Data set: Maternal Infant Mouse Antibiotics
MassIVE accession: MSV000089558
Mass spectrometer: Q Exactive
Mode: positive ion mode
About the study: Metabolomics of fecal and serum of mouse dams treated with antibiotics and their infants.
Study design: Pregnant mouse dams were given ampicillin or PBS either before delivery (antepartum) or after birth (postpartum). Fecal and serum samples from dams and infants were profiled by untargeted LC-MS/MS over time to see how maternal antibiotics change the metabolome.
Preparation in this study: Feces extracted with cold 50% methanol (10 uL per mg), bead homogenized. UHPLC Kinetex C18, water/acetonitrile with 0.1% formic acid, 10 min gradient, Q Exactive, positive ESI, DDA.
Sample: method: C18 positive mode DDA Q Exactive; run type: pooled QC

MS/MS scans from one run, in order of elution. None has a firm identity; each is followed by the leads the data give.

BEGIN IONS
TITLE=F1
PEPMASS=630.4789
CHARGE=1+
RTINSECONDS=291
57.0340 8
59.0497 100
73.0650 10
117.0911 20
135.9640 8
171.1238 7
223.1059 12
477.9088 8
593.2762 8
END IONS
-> C31H68NO11+; most likely C31H64O11 as [M+NH4]+. No structure assigned. A better scan would help confirm this. Confidence 0.76.
Ranked candidates for C31H64O11 [M+NH4]+: CCCCCCCCCCCOCCOCCOCCOCCOCCOCCOCCOCCOCCOCCO (0.25) | CCCCCC(CCCCC)OCCOCCOCCOCCOCCOCCOCCOCCOCCOCCO (0.05) | not listed (0.70)
Peak formulas, by exact mass: 57.0340 = C3H5O+ | 59.0497 = C3H7O+ | 73.0650 = C4H9O+ | 117.0911 = C6H13O2+

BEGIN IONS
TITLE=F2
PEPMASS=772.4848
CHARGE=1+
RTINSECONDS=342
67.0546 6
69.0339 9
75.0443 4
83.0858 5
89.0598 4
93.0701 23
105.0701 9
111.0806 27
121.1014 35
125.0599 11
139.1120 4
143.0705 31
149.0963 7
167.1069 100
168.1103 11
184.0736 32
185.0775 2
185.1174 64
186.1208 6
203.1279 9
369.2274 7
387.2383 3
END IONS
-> Fragments with one fitting formula: 167.1069 C10H15O2+, 149.0963 C10H13O+, 143.0705 C7H11O3+, 125.0599 C7H9O2+, 121.1014 C9H13+, 111.0806 C7H11O+, 105.0701 C8H9+, 93.0701 C7H9+, 83.0858 C6H11+, 69.0339 C4H5O+, 67.0546 C5H7+.

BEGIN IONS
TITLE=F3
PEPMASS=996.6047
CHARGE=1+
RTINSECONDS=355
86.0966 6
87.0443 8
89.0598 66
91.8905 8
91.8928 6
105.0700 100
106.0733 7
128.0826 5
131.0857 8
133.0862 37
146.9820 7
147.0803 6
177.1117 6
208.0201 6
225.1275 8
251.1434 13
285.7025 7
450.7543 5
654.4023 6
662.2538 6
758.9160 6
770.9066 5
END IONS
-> Fragments with one fitting formula: 147.0803 C10H11O+, 133.0862 C6H13O3+, 131.0857 C10H11+, 105.0700 C8H9+, 89.0598 C4H9O2+, 87.0443 C4H7O2+, 86.0966 C5H12N+.

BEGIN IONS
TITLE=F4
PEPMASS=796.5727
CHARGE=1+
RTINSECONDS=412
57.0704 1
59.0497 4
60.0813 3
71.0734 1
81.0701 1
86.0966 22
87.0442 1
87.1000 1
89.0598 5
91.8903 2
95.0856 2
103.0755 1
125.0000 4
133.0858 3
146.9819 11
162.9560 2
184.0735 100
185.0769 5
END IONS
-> Fragments with one fitting formula: 89.0598 C4H9O2+, 86.0966 C5H12N+.

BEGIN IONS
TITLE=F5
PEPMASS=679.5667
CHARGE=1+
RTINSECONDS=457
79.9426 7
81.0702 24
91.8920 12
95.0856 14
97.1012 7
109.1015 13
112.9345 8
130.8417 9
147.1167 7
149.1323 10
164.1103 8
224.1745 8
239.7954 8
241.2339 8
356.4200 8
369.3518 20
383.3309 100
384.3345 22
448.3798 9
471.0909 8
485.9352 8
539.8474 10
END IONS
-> Best ion formula, uncertain: C45H75O4+. Confidence 0.80.
Peak formulas, by exact mass: 81.0702 = C6H9+ | 95.0856 = C7H11+ | 97.1012 = C7H13+ | 109.1015 = C8H13+ | 147.1167 = C11H15+ | 149.1323 = C11H17+ | 369.3518 = C27H45+ | 383.3309 = C27H43O+

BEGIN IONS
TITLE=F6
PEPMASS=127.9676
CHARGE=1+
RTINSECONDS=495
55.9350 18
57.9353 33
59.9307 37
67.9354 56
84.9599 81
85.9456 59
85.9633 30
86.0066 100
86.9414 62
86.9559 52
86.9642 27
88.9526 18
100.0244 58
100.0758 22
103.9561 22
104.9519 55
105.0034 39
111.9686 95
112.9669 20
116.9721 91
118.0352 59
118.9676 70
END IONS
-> Reads as inorganic or metal-containing ion. A better scan would help confirm this. Confidence 0.78.
